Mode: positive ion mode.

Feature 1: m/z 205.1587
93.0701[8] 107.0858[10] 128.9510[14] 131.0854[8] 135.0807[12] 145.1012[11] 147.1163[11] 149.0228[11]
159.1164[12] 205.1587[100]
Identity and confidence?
Composition C14H21O+; not identified further. Confidence 0.98. Retention time: 522 s.
Ranked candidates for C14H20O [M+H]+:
1-(2,6,6-trimethylcyclohex-2-en-1-yl)penta-1,4-dien-3-one, C=CC(=O)C=CC1C(C)=CCCC1(C)C, p=0.09
C=C1C2CCC(=O)C23CCC(C3)C1(C)C, p=0.03
something else, p=0.88
Annotated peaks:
93.0701 = C7H9+
107.0858 = C8H11+ loss of C6H10O
131.0854 = C10H11+ loss of C4H10O
135.0807 = C9H11O+ loss of C5H10
145.1012 = C11H13+ loss of C3H8O
147.1163 = C11H15+ loss of C3H6O
159.1164 = C12H15+ loss of C2H6O
205.1587 = precursor

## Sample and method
Source given for the study: environmental samples
Instrument: Q Exactive HF
Preparation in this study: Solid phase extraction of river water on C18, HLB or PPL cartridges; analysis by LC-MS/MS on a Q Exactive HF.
Extract: C18 solid phase extraction
Material: river water dissolved organic matter
Data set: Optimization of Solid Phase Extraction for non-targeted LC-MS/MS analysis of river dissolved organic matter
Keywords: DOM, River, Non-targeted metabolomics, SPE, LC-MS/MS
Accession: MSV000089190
